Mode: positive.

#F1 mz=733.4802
79.0549; 6 <C6H7+> / 81.0700; 20 <C6H9+> / 93.0708; 7 <C7H9+> / 95.0855; 16 <C7H11+> / 109.1022; 7 / 117.0922; 6 / 134.9818; 100 <CH5NaO4P+> / 453.2455; 8 / 599.5007; 12 <C37H68NaO4+> / 620.4773; 5 / 621.4848; 71 / 622.4890; 35 / 623.5047; 6 / 733.4781; 19 <C40H71NaO8P+ precursor>
Annotation: [M+Na]+ of C40H71O8P; a weak lead is CCCCCC=CCC=CCCCCCCCC(=O)OCC(COP(=O)(O)OC)OC(=O)CCCCCCCC=CCC=CCCCCC or something close to it. This scan alone may not settle the call. Estimated probability 0.58. Retention 6.6 min.
Ranked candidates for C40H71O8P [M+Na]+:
CCCCCC=CCC=CCCCCCCCC(=O)OCC(COP(=O)(O)OC)OC(=O)CCCCCCCC=CCC=CCCCCC: 58%
CCC=CCC=CCC=CCCCCCCCCCC(=O)OC(COC(=O)CCCCCCCC=CCCCCCC)COP(=O)(O)OC: 3%
none of these: 39%

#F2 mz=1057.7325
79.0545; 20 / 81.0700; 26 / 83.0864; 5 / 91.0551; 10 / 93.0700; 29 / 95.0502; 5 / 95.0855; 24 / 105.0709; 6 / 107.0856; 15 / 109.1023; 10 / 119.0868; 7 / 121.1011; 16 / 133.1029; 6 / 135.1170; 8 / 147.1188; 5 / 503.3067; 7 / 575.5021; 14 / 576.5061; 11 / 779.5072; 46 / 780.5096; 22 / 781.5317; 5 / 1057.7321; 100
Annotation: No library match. Formula: undetermined. Fragments with one fitting formula: 135.1170 C10H15+, 121.1011 C9H13+, 107.0856 C8H11+, 95.0855 C7H11+, 93.0700 C7H9+, 81.0700 C6H9+, 79.0545 C6H7+. Retention 6.6 min.

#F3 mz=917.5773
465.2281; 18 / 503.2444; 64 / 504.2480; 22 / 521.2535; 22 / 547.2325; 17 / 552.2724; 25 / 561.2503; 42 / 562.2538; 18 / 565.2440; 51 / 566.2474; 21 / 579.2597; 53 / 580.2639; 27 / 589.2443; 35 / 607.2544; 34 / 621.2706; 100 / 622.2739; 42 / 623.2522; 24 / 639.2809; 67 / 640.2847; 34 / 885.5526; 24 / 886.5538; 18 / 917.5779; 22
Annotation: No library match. Formula: undetermined. Precursor loses CH4O to 885.5526. Retention 6.7 min.

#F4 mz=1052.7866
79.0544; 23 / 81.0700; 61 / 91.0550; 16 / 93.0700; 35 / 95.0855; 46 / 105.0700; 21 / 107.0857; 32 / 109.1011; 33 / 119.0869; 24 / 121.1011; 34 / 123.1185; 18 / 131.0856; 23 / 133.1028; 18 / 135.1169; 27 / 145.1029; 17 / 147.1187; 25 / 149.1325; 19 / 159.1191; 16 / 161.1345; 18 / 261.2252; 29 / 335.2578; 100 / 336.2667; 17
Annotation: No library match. Formula: undetermined. Fragments with one fitting formula: 149.1325 C11H17+, 135.1169 C10H15+, 131.0856 C10H11+, 121.1011 C9H13+, 109.1011 C8H13+, 107.0857 C8H11+, 105.0700 C8H9+, 95.0855 C7H11+, 93.0700 C7H9+, 91.0550 C7H7+, 81.0700 C6H9+, 79.0544 C6H7+. Often a marker: 91.0550 (benzyl or tropylium); isomers are possible. Retention 6.7 min.

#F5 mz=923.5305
194.0837; 4 / 537.2274; 16 / 551.2048; 15 / 552.2175; 6 / 569.2284; 9 / 595.1985; 19 <C36H30NNaO6+•> / 596.2078; 9 / 627.2305; 4 / 645.2314; 100 <C35H34N4NaO7+> / 646.2367; 40 / 647.2471; 7 <C35H36N4NaO7+> / 923.5369; 21 <C55H72N4NaO7+ precursor>
Annotation: C55H72N4NaO7+; most likely C55H72N4O7 as [M+Na]+. No structure assigned. Another ion of the same compound would help confirm this. Estimated probability 0.83. Retention 6.7 min.

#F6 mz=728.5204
79.0544; 11 <C6H7+> / 81.0700; 40 <C6H9+> / 83.0856; 8 <C6H11+> / 91.0551; 6 <C7H7+> / 93.0698; 13 <C7H9+> / 95.0855; 35 <C7H11+> / 97.1022; 6 <C7H13+> / 105.0712; 5 / 107.0855; 12 <C8H11+> / 109.1012; 22 <C8H13+> / 119.0868; 5 / 121.1011; 10 <C9H13+> / 123.1165; 9 <C9H15+> / 133.1027; 6 / 135.1167; 8 <C10H15+> / 137.1342; 5 / 169.0261; 10 <C4H10O5P+> / 263.2362; 10 <C18H31O+> / 598.4920; 7 / 599.5032; 100 <C39H67O4+> / 600.5074; 49 / 601.5075; 7
Annotation: Likely CCCCCC=CCC=CCCCCCCCC(=O)OCC(COP(=O)(O)OC)OC(=O)CCCCCCCC=CCC=CCCCCC or a close isomer (C40H71O8P, [M+NH4]+). Estimated probability 0.72. Retention 6.7 min.
Ranked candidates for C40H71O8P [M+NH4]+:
CCCCCC=CCC=CCCCCCCCC(=O)OCC(COP(=O)(O)OC)OC(=O)CCCCCCCC=CCC=CCCCCC: 72%
CCC=CCC=CCC=CCCCCCCCCCC(=O)OC(COC(=O)CCCCCCCC=CCCCCCC)COP(=O)(O)OC: 3%
none of these: 25%

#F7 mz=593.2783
95.0861; 1 <C7H11+> / 257.1287; 9 <C15H17N2O2+> / 299.1379; 12 <C17H19N2O3+> / 309.3305; 1 / 310.3143; 8 / 311.3139; 2 / 317.1490; 12 <C17H21N2O4+> / 318.0009; 1 / 433.2415; 2 / 460.2296; 5 <C32H30NO2+> / 461.2405; 7 / 462.2447; 1 / 505.2310; 1 / 533.2540; 26 <C33H33N4O3+ (C2H4O2 lost)> / 534.2565; 13 / 593.2758; 100 <C35H37N4O5+ precursor>
Annotation: Tentative composition C35H37N4O5+. This scan alone may not settle the call. Estimated probability 0.68. Retention 6.7 min.

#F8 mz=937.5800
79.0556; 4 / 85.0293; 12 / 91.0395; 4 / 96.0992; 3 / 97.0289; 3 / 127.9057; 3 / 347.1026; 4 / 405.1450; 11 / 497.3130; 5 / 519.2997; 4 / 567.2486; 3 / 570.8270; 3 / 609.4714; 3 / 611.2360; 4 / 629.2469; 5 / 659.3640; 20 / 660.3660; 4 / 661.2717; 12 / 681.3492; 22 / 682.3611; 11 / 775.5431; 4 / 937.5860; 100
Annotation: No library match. Formula: undetermined. Fragments with one fitting formula: 97.0289 C5H5O2+, 91.0395 C3H7O3+. Retention 6.8 min.

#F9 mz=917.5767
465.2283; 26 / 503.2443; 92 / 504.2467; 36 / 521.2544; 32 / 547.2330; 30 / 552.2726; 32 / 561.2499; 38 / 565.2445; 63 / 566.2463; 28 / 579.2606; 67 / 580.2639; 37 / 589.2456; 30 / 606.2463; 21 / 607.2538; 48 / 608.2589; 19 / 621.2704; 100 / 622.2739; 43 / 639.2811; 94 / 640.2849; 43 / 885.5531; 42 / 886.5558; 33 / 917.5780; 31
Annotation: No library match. Formula: undetermined. Precursor loses CH4O to 885.5531. Retention 6.8 min.

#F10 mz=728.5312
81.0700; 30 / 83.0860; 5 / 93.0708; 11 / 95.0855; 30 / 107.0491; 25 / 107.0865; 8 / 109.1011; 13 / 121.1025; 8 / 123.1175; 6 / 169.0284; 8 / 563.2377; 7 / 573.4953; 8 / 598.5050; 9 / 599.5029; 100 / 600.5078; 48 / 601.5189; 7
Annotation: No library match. Formula: undetermined. Fragments with one fitting formula: 123.1175 C9H15+, 109.1011 C8H13+, 107.0491 C7H7O+, 95.0855 C7H11+, 81.0700 C6H9+. Retention 6.8 min.

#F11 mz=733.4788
81.0707; 19 <C6H9+> / 95.0863; 19 <C7H11+> / 109.1022; 7 <C8H13+> / 134.9817; 100 <CH5NaO4P+> / 163.1126; 8 <C11H15O+> / 345.1871; 6 / 421.2070; 14 / 422.2089; 5 / 599.5137; 12 / 620.4824; 6 / 621.4857; 74 / 622.4883; 37 / 623.5063; 5
Annotation: [M+Na]+ of C40H71O8P; a weak lead is CCCCCC=CCC=CCCCCCCCC(=O)OCC(COP(=O)(O)OC)OC(=O)CCCCCCCC=CCC=CCCCCC or something close to it. This scan alone may not settle the call. Estimated probability 0.58. Retention 6.8 min.
Ranked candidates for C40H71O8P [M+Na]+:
CCCCCC=CCC=CCCCCCCCC(=O)OCC(COP(=O)(O)OC)OC(=O)CCCCCCCC=CCC=CCCCCC: 58%
CCC=CCC=CCC=CCCCCCCCCCC(=O)OC(COC(=O)CCCCCCCC=CCCCCCC)COP(=O)(O)OC: 3%
none of these: 39%

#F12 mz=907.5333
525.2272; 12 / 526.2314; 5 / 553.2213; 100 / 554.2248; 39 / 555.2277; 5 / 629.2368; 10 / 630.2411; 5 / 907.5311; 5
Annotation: Tentative composition C55H72N4NaO6+. Estimated probability 0.51. Retention 6.9 min.
Ranked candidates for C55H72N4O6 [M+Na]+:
Pheophytin-b, C=Cc1c(C)c2cc3nc(c4c5[nH]c(cc6nc(cc1[nH]2)C(C=O)=C6CC)c(C)c5C(=O)C4C(=O)OC)C(CCC(=O)OCC=C(C)CCCC(C)CCCC(C)CCCC(C)C)C3C: 13%
none of these: 87%

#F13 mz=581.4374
81.0701; 51 <C6H9+> / 93.0699; 44 <C7H9+> / 95.0856; 75 <C7H11+> / 105.0701; 59 <C8H9+> / 107.0856; 44 <C8H11+> / 109.1012; 40 <C8H13+> / 119.0856; 100 <C9H11+> / 121.1012; 71 <C9H13+> / 123.1170; 33 <C9H15+> / 133.1013; 53 <C10H13+> / 137.1324; 24 <C10H17+> / 145.1013; 44 <C11H13+> / 147.1170; 48 <C11H15+> / 157.1011; 40 <C12H13+> / 159.1171; 31 <C12H15+> / 161.1325; 28 <C12H17+> / 171.1172; 30 <C13H15+> / 175.1507; 29 / 177.1637; 38 <C13H21+> / 185.1324; 24 <C14H17+> / 197.1329; 26 <C15H17+> / 201.1642; 30 <C15H21+>
Annotation: C41H57O2+; most likely C41H56O2 as [M+H]+. No structure assigned. Estimated probability 0.72. Retention 6.9 min.

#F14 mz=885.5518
475.2110; 5 / 519.2396; 9 <C32H31N4O3+> / 547.2341; 100 <C33H31N4O4+> / 548.2370; 39 / 549.2406; 6 / 579.2604; 13 <C34H35N4O5+> / 580.2639; 6 / 606.2475; 14 <C35H34N4O6+•> / 607.2551; 70 <C35H35N4O6+> / 608.2583; 30 / 609.2641; 7 / 857.5557; 4 <C54H73N4O5+ (CO lost)> / 885.5530; 9 <C55H73N4O6+ precursor>
Annotation: C55H73N4O6+; most likely C55H72N4O6 as [M+H]+. No structure assigned. Estimated probability 0.89. Retention 6.9 min.
Ranked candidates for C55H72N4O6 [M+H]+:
C=CC1=C(C)C2=NC1=CC1=NC(=C(CC)C1=CO)C=c1[nH]c3c(c1C)C(=O)C(C(=O)OC)C=3C1=NC(=C2)C(C)C1CCC(=O)OCC=C(C)CCCC(C)CCCC(C)CCCC(C)C: 30%
C=CC1=C(C)C2=NC1=CC1=NC(=CC3=NC4=C(C5=NC(=C2)C(C)C5CCC(=O)OCC=C(C)CCCC(C)CCCC(C)CCCC(C)C)C(O)(C(=O)OC)C(=O)C4=C3C)C(CC)=C1C: 7%
C=CC1=C2C=C3N=C(C=c4[nH]c5c(c4C)C(=O)C(C(=O)OC)C=5C4=NC(=CC(=N2)C1=CO)C(C)C4CCC(=O)OCC=C(C)CCCC(C)CCCC(C)CCCC(C)C)C(CC)=C3C: 4%
none of these: 59%

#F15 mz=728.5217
79.0544; 13 <C6H7+> / 81.0701; 45 <C6H9+> / 83.0858; 13 <C6H11+> / 91.0550; 8 <C7H7+> / 93.0700; 19 <C7H9+> / 95.0856; 47 <C7H11+> / 107.0858; 13 <C8H11+> / 109.1012; 22 <C8H13+> / 119.0868; 6 / 121.1025; 10 / 123.1180; 10 / 133.1026; 8 / 135.1186; 8 / 149.1340; 6 / 161.1337; 6 / 169.0258; 12 <C4H10O5P+> / 263.2408; 10 / 447.3535; 7 / 598.5038; 8 / 599.5040; 100 <C39H67O4+> / 600.5069; 53 / 601.5201; 7 <C39H69O4+>
Annotation: Likely CCCCCC=CCC=CCCCCCCCC(=O)OCC(COP(=O)(O)OC)OC(=O)CCCCCCCC=CCC=CCCCCC or a close isomer (C40H71O8P, [M+NH4]+). Estimated probability 0.72. Retention 6.9 min.
Ranked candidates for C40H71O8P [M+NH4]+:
CCCCCC=CCC=CCCCCCCCC(=O)OCC(COP(=O)(O)OC)OC(=O)CCCCCCCC=CCC=CCCCCC: 72%
CCC=CCC=CCC=CCCCCCCCCCC(=O)OC(COC(=O)CCCCCCCC=CCCCCCC)COP(=O)(O)OC: 3%
none of these: 25%

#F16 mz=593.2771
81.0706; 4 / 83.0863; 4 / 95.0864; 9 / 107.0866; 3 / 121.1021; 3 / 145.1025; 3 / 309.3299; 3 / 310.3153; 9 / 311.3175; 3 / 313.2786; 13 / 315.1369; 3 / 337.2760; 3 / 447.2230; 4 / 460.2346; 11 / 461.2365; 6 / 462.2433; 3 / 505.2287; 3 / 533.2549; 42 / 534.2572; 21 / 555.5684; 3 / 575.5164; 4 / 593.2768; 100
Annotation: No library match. Formula: undetermined. Precursor loses C2H4O2 to 533.2549, C5H8O4 to 461.2365. Fragments with one fitting formula: 83.0863 C6H11+, 81.0706 C6H9+. Retention 7.0 min.

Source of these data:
Source: Zea mays with Bacillus subtilis
Acquired on: Q-Exactive
Preparation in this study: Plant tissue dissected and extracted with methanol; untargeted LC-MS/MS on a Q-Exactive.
This injection: extract: methanol; treatment: Bacillus subtilis inoculation; material: corn plant tissue
Title: Corn-Bacillus Interaction V
